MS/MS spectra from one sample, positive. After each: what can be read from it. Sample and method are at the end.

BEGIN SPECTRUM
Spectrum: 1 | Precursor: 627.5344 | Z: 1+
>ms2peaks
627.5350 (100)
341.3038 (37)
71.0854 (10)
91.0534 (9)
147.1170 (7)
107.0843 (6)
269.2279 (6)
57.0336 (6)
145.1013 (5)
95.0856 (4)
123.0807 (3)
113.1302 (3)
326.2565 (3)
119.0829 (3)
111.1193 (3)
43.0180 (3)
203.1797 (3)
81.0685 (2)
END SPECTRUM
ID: Tentative composition C41H71O4+. This scan alone may not settle the call. (p = 0.82). It comes off at 18.4 min.
Peak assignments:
  43.0180: C2H3O+
  57.0336: C3H5O+
  71.0854: C5H11+
  91.0534: C7H7+
  95.0856: C7H11+
  123.0807: C8H11O+
  145.1013: C11H13+
  147.1170: C11H15+
  203.1797: C15H23+
  341.3038: C21H41O3+
  627.5350: C41H71O4+ precursor

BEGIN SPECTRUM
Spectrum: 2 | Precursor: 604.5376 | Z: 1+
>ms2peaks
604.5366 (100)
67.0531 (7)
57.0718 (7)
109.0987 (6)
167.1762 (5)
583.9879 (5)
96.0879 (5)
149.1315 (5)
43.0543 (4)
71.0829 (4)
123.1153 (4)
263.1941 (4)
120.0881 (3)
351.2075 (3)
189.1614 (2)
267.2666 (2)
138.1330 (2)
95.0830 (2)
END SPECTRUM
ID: Tentative composition C39H71O4+. The selected precursor is its M+1 isotope peak. It comes off at 19.0 min.

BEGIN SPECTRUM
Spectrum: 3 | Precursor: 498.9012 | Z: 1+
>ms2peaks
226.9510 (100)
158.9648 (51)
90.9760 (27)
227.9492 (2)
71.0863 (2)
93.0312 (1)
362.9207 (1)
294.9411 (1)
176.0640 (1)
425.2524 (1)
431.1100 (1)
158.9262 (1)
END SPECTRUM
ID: Probably not a sample metabolite as such: salt cluster ion, C7H3O10F6Na6+. (p = 0.96). It comes off at 18.4 min.

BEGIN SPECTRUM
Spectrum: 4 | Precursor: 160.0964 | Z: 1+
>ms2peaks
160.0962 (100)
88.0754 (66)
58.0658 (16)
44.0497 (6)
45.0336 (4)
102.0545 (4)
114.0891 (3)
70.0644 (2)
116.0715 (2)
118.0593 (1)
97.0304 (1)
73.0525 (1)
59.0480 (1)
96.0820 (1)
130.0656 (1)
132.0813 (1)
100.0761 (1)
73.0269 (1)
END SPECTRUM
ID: Tentatively Betonicine, C[N+]1(C)CC(O)CC1C(=O)[O-] (C7H13NO3, [M+H]+). (p = 0.68). It comes off at 19.3 min.
Structure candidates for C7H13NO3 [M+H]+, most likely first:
  Betonicine, C[N+]1(C)CC(O)CC1C(=O)[O-]: 68%
  other: 32%
Peak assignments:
  44.0497: C2H6N+
  45.0336: C2H5O+
  58.0658: C3H8N+
  88.0754: C4H10NO+
  102.0545: C4H8NO2+
  160.0962: C7H14NO3+ precursor

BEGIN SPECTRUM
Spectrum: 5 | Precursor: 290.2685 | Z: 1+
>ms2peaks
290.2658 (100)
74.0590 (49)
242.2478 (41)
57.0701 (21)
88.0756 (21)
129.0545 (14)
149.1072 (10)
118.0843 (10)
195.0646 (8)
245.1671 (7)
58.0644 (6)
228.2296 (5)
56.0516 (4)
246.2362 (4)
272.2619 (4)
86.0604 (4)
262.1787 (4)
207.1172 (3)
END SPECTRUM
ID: Ranked ion formulas (unconfirmed): C16H36NO3+ 0.84. Top candidate: [M+H]+ of C16H35NO3. If C16H36NO3+: assigned ions: 242.2478 C15H32NO+, 88.0756 C4H10NO+, 86.0604 C4H8NO+, 74.0590 C3H8NO+, 58.0644 C3H8N+, 57.0701 C4H9+. It comes off at 19.1 min.

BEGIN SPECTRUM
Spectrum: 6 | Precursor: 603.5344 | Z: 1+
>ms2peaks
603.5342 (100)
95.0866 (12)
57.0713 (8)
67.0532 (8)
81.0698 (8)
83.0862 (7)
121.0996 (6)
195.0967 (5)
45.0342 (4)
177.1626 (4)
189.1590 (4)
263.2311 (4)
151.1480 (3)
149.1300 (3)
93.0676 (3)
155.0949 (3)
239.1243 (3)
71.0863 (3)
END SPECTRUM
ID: Tentative composition C39H71O4+. It comes off at 18.9 min.

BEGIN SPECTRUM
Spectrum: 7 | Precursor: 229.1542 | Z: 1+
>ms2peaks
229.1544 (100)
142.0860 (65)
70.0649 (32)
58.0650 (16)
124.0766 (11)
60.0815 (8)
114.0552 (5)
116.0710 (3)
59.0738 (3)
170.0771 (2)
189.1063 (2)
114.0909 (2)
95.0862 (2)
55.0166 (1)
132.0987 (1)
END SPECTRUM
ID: Likely Tmap, CC(C(=O)N1CCCC1C(=O)[O-])[N+](C)(C)C (C11H21N2O3, [M]+). Class: Carboxylic acids and derivatives. (p = 0.70). It comes off at 18.9 min.
Structure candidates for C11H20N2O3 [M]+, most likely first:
  Tmap, CC(C(=O)N1CCCC1C(=O)[O-])[N+](C)(C)C: 70%
  other: 30%
Peak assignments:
  58.0650: C3H8N+
  60.0815: C3H10N+ protonated trimethylamine
  70.0649: C4H8N+ pyrrolinium (proline/pyrrolidine immonium)
  114.0552: C5H8NO2+
  116.0710: C5H10NO2+
  142.0860: C7H12NO2+
  229.1544: C11H21N2O3+ precursor

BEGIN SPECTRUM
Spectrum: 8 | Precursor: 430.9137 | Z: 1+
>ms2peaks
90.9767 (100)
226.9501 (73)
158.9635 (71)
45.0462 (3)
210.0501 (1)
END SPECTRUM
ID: Probably not a sample metabolite as such: salt cluster ion, C6H6O12Na7+. (p = 0.84). It comes off at 18.2 min.

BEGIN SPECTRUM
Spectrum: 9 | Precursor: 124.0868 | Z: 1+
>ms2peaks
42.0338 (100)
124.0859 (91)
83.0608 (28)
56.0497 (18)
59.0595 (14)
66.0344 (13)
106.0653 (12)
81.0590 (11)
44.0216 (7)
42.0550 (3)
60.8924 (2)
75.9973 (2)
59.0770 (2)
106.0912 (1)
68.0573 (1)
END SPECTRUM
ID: Ion C6H10N3+, likely [M+H]+ of C6H9N3; structure open. (p = 0.82). It comes off at 19.2 min.
Structure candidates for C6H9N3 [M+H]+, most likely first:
  2,4,6-trimethyl-1,3,5-triazine, Cc1nc(C)nc(C)n1: 15%
  other: 85%
Peak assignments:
  42.0338: C2H4N+
  56.0497: C3H6N+
  59.0595: C2H7N2+
  66.0344: C4H4N+
  83.0608: C4H7N2+
  124.0859: C6H10N3+ precursor

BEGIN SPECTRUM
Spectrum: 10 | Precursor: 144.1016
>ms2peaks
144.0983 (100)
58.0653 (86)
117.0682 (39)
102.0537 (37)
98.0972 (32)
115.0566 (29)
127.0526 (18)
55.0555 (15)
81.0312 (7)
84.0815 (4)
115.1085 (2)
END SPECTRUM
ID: Mass differences fit C3H6 to 102.0537, CH2O2 to 98.0972. Small ions: 98.0972 C6H12N+, 58.0653 C3H8N+. It comes off at 19.1 min.

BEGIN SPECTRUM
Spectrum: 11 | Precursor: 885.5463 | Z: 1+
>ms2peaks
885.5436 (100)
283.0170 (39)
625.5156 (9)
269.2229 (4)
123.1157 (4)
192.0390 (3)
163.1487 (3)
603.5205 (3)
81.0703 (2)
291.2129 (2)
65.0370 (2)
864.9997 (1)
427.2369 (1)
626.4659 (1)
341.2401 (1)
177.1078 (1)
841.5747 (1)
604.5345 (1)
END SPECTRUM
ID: Ion C45H83NaO13P+, likely [M+Na]+ of C45H83O13P; structure open. Class: Glycerophospholipids. (p = 0.81). It comes off at 19.0 min.
Peak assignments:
  81.0703: C6H9+
  123.1157: C9H15+
  163.1487: C12H19+
  283.0170: C6H13NaO9P+
  885.5436: C45H83NaO13P+ precursor

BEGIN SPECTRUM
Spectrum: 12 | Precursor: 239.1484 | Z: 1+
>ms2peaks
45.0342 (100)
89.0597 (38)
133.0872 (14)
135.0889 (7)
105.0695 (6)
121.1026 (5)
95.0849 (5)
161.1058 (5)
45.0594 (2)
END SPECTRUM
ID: Likely pentaethylene glycol, OCCOCCOCCOCCOCCO or a close isomer (C10H22O6, [M+H]+). Class: Organooxygen compounds. (p = 0.79). It comes off at 19.0 min.
Structure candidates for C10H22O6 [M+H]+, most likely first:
  pentaethylene glycol, OCCOCCOCCOCCOCCO: 38%
  other: 62%
Peak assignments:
  45.0342: C2H5O+
  89.0597: C4H9O2+
  95.0849: C7H11+
  105.0695: C8H9+

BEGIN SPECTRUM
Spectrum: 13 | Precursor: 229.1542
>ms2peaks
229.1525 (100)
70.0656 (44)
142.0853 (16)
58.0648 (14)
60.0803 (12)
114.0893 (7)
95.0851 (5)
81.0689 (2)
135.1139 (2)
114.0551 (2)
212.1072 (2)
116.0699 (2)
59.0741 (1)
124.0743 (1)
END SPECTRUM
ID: Ranked ion formulas (unconfirmed): C11H21N2O3+ 0.87. Top candidate: [M+H]+ of C11H20N2O3. If C11H21N2O3+: fragment formulas: 142.0853 C7H12NO2+, 95.0851 C7H11+, 81.0689 C6H9+, 70.0656 C4H8N+, 60.0803 C3H10N+, 58.0648 C3H8N+. It comes off at 18.3 min.

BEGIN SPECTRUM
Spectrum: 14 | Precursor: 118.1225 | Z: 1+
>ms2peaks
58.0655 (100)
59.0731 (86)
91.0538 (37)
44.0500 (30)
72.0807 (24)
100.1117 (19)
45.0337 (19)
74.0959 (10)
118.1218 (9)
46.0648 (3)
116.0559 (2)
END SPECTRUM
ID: Likely N,N-Diethylethanolamine, CCN(CC)CCO (C6H15NO, [M+H]+). Class: Organonitrogen compounds. (p = 0.80). It comes off at 19.1 min.
Structure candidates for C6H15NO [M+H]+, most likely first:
  N,N-Diethylethanolamine, CCN(CC)CCO: 80%
  other: 20%
Peak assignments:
  44.0500: C2H6N+
  45.0337: C2H5O+
  58.0655: C3H8N+
  72.0807: C4H10N+
  74.0959: C4H12N+
  100.1117: C6H14N+
  118.1218: C6H16NO+ precursor

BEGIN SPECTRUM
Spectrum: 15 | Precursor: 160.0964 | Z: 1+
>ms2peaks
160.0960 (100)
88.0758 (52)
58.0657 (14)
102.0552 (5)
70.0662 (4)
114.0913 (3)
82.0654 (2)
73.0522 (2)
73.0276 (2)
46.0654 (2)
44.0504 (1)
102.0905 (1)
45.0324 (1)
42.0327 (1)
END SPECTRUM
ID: Tentatively Betonicine, C[N+]1(C)CC(O)CC1C(=O)[O-] (C7H13NO3, [M+H]+). (p = 0.69). It comes off at 18.7 min.
Structure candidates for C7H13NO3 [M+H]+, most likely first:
  Betonicine, C[N+]1(C)CC(O)CC1C(=O)[O-]: 69%
  other: 31%
Peak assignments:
  58.0657: C3H8N+
  82.0654: C5H8N+
  88.0758: C4H10NO+
  102.0552: C4H8NO2+
  114.0913: C6H12NO+
  160.0960: C7H14NO3+ precursor

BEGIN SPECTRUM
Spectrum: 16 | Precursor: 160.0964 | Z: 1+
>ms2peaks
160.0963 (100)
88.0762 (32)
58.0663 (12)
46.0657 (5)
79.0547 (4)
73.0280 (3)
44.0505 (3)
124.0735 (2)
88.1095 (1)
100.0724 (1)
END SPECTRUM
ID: Likely Betonicine, C[N+]1(C)CC(O)CC1C(=O)[O-] (C7H13NO3, [M+H]+). (p = 0.83). It comes off at 18.2 min.
Structure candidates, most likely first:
  Betonicine, C[N+]1(C)CC(O)CC1C(=O)[O-] as [M+H]+: 83%
  4-methyl-1,4-oxazepane-6-carboxylic acid, CN1CCOCC(C(=O)O)C1 as [M+H]+: 5%
  4-hydroxy-1,1-dimethyl-3-pyrrolidin-1-iumcarboxylic acid, C[N+]1(C)CC(O)C(C(=O)O)C1 as [M]+: 4%
  other: 8%
Peak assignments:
  44.0505: C2H6N+
  46.0657: C2H8N+
  73.0280: C3H5O2+
  79.0547: C6H7+
  88.0762: C4H10NO+
  160.0963: C7H14NO3+ precursor

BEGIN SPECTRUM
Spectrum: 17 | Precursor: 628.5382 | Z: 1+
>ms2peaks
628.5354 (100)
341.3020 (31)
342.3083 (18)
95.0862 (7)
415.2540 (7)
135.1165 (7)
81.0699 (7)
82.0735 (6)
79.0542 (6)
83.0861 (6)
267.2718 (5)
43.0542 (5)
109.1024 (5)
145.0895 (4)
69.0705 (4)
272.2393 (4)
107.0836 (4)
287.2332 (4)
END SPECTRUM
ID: Tentative composition C41H71O4+. The selected precursor is its M+1 isotope peak. It comes off at 18.5 min.

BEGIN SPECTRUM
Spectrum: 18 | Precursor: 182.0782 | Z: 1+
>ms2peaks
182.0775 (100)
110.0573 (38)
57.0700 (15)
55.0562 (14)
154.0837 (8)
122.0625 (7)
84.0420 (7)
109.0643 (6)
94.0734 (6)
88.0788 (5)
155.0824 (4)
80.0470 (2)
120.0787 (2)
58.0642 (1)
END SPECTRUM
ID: Ion C7H13NNaO3+, likely [M+Na]+ of C7H13NO3; structure open. (p = 0.85). It comes off at 19.3 min.
Peak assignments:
  57.0700: C4H9+
  80.0470: C3H7NNa+
  84.0420: C2H7NNaO+
  109.0643: C7H9O+
  110.0573: C4H9NNaO+
  120.0787: C6H11NNa+
  154.0837: C6H13NNaO2+
  182.0775: C7H13NNaO3+ precursor

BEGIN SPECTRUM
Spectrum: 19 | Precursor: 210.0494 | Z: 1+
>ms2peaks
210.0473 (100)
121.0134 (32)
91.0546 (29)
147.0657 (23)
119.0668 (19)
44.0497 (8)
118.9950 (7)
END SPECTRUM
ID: Small ions: 44.0497 C2H6N+. It comes off at 19.2 min.

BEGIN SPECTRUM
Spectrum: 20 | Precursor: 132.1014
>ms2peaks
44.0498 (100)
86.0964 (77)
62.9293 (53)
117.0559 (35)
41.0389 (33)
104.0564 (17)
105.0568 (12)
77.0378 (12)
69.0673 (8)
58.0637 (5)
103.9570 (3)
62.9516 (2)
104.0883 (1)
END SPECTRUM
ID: Likely Leucine, CC(C)CC(N)C(=O)O or a close isomer (C6H13NO2, [M+H]+). Class: Carboxylic acids and derivatives. (p = 0.75). It comes off at 18.7 min.
Structure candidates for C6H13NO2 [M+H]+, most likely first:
  Leucine, CC(C)CC(N)C(=O)O: 75%
  other: 25%
Peak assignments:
  41.0389: C3H5+
  44.0498: C2H6N+
  86.0964: C5H12N+

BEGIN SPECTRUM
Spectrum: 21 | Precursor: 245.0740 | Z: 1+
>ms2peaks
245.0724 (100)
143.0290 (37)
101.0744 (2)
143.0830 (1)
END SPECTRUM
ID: Tentative composition C7H14N2NaO6+. This scan alone may not settle the call. (p = 0.81). It comes off at 18.6 min.

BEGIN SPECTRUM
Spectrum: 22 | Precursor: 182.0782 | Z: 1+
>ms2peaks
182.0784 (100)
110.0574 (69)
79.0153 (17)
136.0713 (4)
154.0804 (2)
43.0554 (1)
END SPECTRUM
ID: Ion C7H13NNaO3+, likely [M+Na]+ of C7H13NO3; structure open. Class: Carboxylic acids and derivatives. (p = 0.82). It comes off at 18.1 min.
Peak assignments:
  79.0153: C3H4NaO+
  110.0574: C4H9NNaO+
  182.0784: C7H13NNaO3+ precursor

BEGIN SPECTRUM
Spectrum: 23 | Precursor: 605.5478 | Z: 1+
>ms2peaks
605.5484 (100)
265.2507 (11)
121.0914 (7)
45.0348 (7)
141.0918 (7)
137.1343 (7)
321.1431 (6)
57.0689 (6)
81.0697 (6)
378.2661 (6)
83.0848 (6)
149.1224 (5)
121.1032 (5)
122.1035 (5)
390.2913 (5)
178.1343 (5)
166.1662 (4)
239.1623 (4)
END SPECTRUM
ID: Small ions: 141.0918 C8H13O2+, 83.0848 C6H11+, 81.0697 C6H9+, 57.0689 C4H9+. It comes off at 19.0 min.

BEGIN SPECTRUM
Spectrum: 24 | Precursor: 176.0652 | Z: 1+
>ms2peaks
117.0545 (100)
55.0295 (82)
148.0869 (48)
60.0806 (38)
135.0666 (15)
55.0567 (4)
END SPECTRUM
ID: Small ions: 55.0295 C2H3N2+. It comes off at 18.6 min.

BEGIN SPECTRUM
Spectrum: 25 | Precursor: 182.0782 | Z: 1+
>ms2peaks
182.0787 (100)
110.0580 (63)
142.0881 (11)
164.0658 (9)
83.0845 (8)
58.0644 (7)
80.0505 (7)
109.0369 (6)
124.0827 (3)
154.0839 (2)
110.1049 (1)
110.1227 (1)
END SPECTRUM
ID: Tentatively Betonicine, C[N+]1(C)CC(O)CC1C(=O)[O-] (C7H13NO3, [M+Na]+). Another ion of the same compound would help confirm this. (p = 0.64). It comes off at 18.7 min.
Peak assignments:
  58.0644: C3H8N+
  83.0845: C6H11+
  110.0580: C4H9NNaO+
  182.0787: C7H13NNaO3+ precursor

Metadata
Organism or sample type: Homo sapiens
Acquired on: 6545 Q-TOF LC/MS
Dose: 8 uL injection
Study: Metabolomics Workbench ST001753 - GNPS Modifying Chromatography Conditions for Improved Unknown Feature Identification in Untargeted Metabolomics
